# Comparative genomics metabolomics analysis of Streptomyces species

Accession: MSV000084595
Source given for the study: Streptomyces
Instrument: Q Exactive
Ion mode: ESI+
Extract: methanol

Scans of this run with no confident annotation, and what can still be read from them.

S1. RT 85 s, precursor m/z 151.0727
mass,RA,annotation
151.0727,1.00,precursor
109.0512,0.43,C4H5N4+ (CH2N2 lost)
109.0151,0.28,
108.0168,0.07,
139.0165,0.05,
110.0131,0.04,
128.0194,0.03,
132.0052,0.03,
100.0099,0.02,
100.0248,0.02,
84.0561,0.02,
105.0036,0.01,
134.0460,0.01,
82.0405,0.01,
Identity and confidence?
Likely formula C5H6N6 ([M+H]+, ion C5H7N6+).
Candidates for C5H6N6 [M+H]+, with the chance of each: imidazo[1,2-a][1,3,5]triazine-2,4-diamine, Nc1nc(N)n2ccnc2n1 0.18; not listed 0.82

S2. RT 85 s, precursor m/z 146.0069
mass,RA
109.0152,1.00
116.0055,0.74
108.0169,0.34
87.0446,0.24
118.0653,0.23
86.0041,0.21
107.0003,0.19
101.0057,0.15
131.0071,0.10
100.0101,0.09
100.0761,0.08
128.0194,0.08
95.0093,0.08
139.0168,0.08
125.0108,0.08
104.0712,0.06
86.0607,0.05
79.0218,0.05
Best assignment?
Unknown.

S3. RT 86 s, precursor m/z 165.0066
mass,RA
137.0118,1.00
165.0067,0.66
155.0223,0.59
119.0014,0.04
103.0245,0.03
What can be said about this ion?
Reads as calcium adduct ion (CaC3H9O5+).
